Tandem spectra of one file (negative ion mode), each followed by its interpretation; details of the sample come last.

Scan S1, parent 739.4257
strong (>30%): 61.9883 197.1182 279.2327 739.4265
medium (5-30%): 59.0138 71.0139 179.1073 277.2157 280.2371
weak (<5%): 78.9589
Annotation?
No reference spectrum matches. Formula: undetermined. Fragments with one fitting formula: 71.0139 C3H3O2-, 59.0138 C2H3O2-. Collision energy 27.5.

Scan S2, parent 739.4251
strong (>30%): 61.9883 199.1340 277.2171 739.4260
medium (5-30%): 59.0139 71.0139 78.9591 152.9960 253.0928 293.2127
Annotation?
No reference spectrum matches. Formula: undetermined. Fragments with one fitting formula: 71.0139 C3H3O2-, 59.0139 C2H3O2-. Collision energy 27.5.

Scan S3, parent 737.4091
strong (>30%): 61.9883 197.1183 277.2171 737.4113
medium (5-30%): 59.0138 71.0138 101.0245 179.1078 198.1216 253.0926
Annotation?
Tentative composition C39H61O13-. Collision energy 27.5.
Assigned peaks: m/z 59.0138 C2H3O2-; m/z 71.0138 C3H3O2-; m/z 101.0245 C4H5O3-; m/z 179.1078 C11H15O2-; m/z 197.1183 C11H17O3-; m/z 253.0926 C9H17O8-; m/z 277.2171 C18H29O2-; m/z 737.4113 C39H61O13- (precursor)

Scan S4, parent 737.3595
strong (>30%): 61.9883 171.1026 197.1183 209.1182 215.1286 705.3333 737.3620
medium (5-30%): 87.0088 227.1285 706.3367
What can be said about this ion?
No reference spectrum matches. Candidate ion formulas, none certain: C47H49N2O6- (score 0.31, explains 92%). Mass differences fit CH4O to 705.3333. Fragments with one fitting formula: 171.1026 C9H15O3-, 87.0088 C3H3O3-. Collision energy 27.5.

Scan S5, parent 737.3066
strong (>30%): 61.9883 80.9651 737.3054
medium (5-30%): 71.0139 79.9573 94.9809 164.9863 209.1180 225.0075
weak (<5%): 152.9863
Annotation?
Tentative composition C33H53O16S-. Collision energy 27.5.

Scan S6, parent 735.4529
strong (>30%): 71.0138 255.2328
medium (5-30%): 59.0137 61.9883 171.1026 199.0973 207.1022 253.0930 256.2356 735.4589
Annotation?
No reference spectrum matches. Formula: undetermined. Fragments with one fitting formula: 171.1026 C9H15O3-, 71.0138 C3H3O2-, 59.0137 C2H3O2-. Collision energy 27.5.

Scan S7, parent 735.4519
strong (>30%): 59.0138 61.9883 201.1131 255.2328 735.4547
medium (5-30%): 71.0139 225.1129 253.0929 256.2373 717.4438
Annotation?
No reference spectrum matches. Formula: undetermined. Fragments with one fitting formula: 71.0139 C3H3O2-, 59.0138 C2H3O2-. Collision energy 27.5.

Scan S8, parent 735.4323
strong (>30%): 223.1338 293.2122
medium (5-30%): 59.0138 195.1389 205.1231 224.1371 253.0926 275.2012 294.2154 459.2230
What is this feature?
Tentative composition C40H63O12-. Collision energy 27.5.
Assigned peaks: m/z 59.0138 C2H3O2-; m/z 195.1389 C12H19O2-; m/z 205.1231 C13H17O2-; m/z 223.1338 C13H19O3-; m/z 253.0926 C9H17O8-; m/z 275.2012 C18H27O2-; m/z 293.2122 C18H29O3-; m/z 459.2230 C22H35O10-

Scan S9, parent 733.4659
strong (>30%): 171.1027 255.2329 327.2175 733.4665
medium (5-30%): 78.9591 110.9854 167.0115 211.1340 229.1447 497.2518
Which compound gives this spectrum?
Likely formula C38H71O11P ([M-H]-, ion C38H70O11P-). Likely class: Glycerophospholipids. Collision energy 27.5.
Assigned peaks: m/z 78.9591 O3P-; m/z 110.9854 CH4O4P-; m/z 167.0115 C4H8O5P-; m/z 171.1027 C9H15O3-; m/z 211.1340 C12H19O3-; m/z 229.1447 C12H21O4-; m/z 255.2329 C16H31O2-; m/z 327.2175 C18H31O5-; m/z 497.2518 C22H42O10P-; m/z 733.4665 C38H70O11P- (precursor)

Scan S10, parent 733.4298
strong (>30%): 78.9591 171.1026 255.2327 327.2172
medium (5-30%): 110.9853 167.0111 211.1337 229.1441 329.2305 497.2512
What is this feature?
Tentative composition C37H66O12P-. Collision energy 27.5.
Assigned peaks: m/z 78.9591 O3P-; m/z 110.9853 CH4O4P-; m/z 167.0111 C4H8O5P-; m/z 171.1026 C9H15O3-; m/z 211.1337 C12H19O3-; m/z 229.1441 C12H21O4-; m/z 255.2327 C16H31O2-; m/z 327.2172 C18H31O5-; m/z 497.2512 C22H42O10P-

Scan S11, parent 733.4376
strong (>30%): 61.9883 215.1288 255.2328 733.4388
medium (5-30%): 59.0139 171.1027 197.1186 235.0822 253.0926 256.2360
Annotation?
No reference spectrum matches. Formula: undetermined. Fragments with one fitting formula: 171.1027 C9H15O3-, 59.0139 C2H3O2-. Collision energy 27.5.

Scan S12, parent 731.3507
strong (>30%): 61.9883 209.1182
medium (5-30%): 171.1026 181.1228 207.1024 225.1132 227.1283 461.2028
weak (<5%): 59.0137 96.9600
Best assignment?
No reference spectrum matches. Candidate ion formulas, none certain: C36H51N4O12- (score 0.23, explains 93%). Fragments with one fitting formula: 171.1026 C9H15O3-. Collision energy 27.5.

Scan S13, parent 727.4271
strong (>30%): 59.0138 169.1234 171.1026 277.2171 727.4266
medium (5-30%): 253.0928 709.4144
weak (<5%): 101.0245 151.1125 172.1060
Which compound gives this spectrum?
Likely formula C38H64O13 ([M-H]-, ion C38H63O13-). Collision energy 27.5.
Assigned peaks: m/z 59.0138 C2H3O2-; m/z 101.0245 C4H5O3-; m/z 151.1125 C10H15O-; m/z 169.1234 C10H17O2-; m/z 171.1026 C9H15O3-; m/z 253.0928 C9H17O8-; m/z 277.2171 C18H29O2-; m/z 727.4266 C38H63O13- (precursor)

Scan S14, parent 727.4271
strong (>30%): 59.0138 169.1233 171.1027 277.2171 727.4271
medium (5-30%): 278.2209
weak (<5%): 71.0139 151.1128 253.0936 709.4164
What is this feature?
Likely formula C38H64O13 ([M-H]-, ion C38H63O13-). Collision energy 27.5.
Assigned peaks: m/z 59.0138 C2H3O2-; m/z 71.0139 C3H3O2-; m/z 151.1128 C10H15O-; m/z 169.1233 C10H17O2-; m/z 171.1027 C9H15O3-; m/z 253.0936 C9H17O8-; m/z 277.2171 C18H29O2-; m/z 709.4164 C38H61O12- (H2O lost); m/z 727.4271 C38H63O13- (precursor)

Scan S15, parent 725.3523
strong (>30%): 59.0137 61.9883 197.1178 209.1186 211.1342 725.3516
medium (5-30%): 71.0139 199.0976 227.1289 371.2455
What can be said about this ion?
Tentative composition C34H58ClO14-. Collision energy 27.5.
Assigned peaks: m/z 59.0137 C2H3O2-; m/z 71.0139 C3H3O2-; m/z 197.1178 C11H17O3-; m/z 199.0976 C10H15O4-; m/z 209.1186 C12H17O3-; m/z 211.1342 C12H19O3-; m/z 227.1289 C12H19O4-; m/z 371.2455 C20H35O6-; m/z 725.3516 C34H58ClO14- (precursor)

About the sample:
Species named by the depositors: Saraca dives
Acquired on: Q Exactive
Study: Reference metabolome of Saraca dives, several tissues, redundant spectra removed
